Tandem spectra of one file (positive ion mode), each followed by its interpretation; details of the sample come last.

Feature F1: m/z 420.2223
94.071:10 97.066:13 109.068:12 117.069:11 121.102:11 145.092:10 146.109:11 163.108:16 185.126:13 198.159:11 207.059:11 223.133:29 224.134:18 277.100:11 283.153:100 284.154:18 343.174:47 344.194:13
Ion formula probably C19H34NO9+. A better scan would help confirm this. RT 4.1 min.
Annotated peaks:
- 117.069: C9H9+
- 223.133: C13H19O3+
- 283.153: C15H23O5+
- 343.174: C17H27O7+ (loss of C2H7NO2)

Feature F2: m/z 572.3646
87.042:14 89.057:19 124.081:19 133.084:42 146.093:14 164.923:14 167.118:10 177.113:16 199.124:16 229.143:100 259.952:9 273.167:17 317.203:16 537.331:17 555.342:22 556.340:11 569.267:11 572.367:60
Small ions: 167.118 C9H15N2O+. Formula: undetermined. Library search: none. RT 4.1 min.

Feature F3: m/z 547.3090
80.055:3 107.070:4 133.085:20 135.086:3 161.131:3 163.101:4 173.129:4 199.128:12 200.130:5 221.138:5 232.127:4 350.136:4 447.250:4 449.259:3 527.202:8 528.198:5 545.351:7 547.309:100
Ion formula probably C27H47O11+. A better scan would help confirm this. RT 4.1 min.

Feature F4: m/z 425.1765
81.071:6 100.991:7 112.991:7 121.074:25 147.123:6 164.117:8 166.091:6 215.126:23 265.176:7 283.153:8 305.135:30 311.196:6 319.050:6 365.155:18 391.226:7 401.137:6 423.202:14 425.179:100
Neutral losses: C2H4O2 to 365.155. Small ions: 147.123 C5H15N4O+. Formula: undetermined. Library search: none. RT 4.1 min.

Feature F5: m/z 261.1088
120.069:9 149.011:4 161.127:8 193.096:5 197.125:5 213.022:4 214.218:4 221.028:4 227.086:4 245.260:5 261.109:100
Ion formula probably C13H18NaO4+. Another ion of the same compound would help confirm this. RT 4.1 min.

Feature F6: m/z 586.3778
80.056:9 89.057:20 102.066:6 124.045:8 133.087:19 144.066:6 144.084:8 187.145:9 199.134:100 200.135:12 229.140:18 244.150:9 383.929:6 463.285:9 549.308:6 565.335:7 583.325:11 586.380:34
Ion formula probably C27H56NO12+. A better scan would help confirm this. RT 4.2 min.
Annotated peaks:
- 199.134: C14H17N+•
- 586.380: precursor

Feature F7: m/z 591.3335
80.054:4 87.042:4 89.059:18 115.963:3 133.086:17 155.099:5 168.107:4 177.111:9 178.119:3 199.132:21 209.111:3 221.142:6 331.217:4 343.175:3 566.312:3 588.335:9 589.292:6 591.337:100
Small ions: 133.086 C6H13O3+, 89.059 C4H9O2+. Possible markers: 133.086 (polyethylene glycol unit), 89.059 (polyethylene glycol unit). Formula: undetermined. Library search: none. RT 4.2 min.

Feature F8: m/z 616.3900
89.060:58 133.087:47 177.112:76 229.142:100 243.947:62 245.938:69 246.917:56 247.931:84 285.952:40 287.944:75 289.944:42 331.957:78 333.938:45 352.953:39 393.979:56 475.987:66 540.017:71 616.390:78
Ion formula probably C28H58NO13+. A better scan would help confirm this. Some main peaks are unassigned, so the spectrum may be mixed. RT 4.2 min.

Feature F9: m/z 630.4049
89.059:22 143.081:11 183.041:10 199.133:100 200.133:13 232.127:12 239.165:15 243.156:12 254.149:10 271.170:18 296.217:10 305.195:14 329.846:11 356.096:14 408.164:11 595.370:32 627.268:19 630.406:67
Ion C29H60NO13+, likely [M+NH4]+ of C29H56O13; structure open. A better scan would help confirm this. RT 4.2 min.
Annotated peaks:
- 89.059: C4H9O2+
- 199.133: C11H19O3+
- 239.165: C14H23O3+
- 254.149: C14H22O4+•
- 305.195: C15H29O6+
- 595.370: C29H55O12+ (loss of H2O + NH3)
- 630.406: precursor

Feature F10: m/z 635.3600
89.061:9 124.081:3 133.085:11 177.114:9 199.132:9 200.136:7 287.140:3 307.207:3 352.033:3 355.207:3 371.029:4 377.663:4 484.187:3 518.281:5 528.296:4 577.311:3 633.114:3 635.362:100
Ion formula probably C29H56NaO13+. Another ion of the same compound would help confirm this. RT 4.2 min.

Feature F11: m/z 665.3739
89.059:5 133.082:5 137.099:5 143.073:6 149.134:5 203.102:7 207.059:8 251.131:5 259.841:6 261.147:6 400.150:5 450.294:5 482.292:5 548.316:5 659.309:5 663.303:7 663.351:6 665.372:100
Ion formula probably C32H57O14+. A better scan would help confirm this. RT 4.2 min.

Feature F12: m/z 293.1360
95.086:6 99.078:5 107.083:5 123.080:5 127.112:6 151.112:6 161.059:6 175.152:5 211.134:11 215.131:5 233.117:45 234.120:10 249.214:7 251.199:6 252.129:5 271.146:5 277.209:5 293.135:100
Ion formula probably C14H22NaO5+. RT 4.2 min.
Annotated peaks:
- 95.086: C7H11+
- 123.080: C8H11O+
- 127.112: C8H15O+
- 161.059: C10H9O2+
- 233.117: C14H17O3+ (loss of H5NaO2)
- 293.135: precursor
Structure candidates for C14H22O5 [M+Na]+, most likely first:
- CC(=O)OCC1C2(C)CCC(O2)C1(C)COC(C)=O (0.13)
- CC(=O)OCC1CC2COCC2CC1COC(C)=O (0.06)
- CC(=O)OC1C(C)C(C(C)=CCO)OC(=O)C1(C)C (in silico) (0.03)
- none of these (0.78)

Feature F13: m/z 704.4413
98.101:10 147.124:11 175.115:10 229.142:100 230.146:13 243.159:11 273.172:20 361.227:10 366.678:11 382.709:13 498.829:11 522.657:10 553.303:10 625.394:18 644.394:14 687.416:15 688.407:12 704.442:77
Ion C32H66NO15+, likely [M+NH4]+ of C32H62O15; structure open. A better scan would help confirm this. RT 4.2 min.
Annotated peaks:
- 229.142: C12H21O4+
- 243.159: C13H23O4+
- 273.172: C17H23NO2+•
- 687.416: C32H63O15+ (loss of NH3)
- 688.407: C31H62NO15+ (loss of CH4)
- 704.442: precursor
Structure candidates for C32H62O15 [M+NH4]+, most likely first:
- O=C(O)CCCCCCCCC(=O)OCCOCCOCCOCCOCCOCCOCCOCCOCCOCCOCCO (in silico) (0.10)
- O=C(CCCCCCCCC(=O)OCCOCCOCCOCCOCCOCCO)OCCOCCOCCOCCOCCO (in silico) (0.03)
- none of these (0.87)

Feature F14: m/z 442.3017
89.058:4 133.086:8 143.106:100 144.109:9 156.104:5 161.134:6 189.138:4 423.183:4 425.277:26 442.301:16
Ion formula probably C20H44NO9+. Another ion of the same compound would help confirm this. RT 4.2 min.
Annotated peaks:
- 133.086: C6H13O3+
- 143.106: C8H15O2+
- 442.301: precursor

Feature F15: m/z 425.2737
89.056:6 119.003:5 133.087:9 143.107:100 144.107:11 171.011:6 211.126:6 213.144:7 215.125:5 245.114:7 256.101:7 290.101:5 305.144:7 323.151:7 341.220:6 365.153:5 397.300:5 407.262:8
Ion formula probably C20H41O9+. A better scan would help confirm this. RT 4.2 min.

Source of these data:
Sample origin: Homo sapiens
Acquired on: maXis
Study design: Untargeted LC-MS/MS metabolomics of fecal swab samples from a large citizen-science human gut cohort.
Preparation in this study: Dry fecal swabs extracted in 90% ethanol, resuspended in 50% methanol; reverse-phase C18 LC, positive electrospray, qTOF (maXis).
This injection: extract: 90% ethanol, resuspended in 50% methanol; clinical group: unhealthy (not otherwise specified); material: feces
Data set: AmericanGut3K dataset
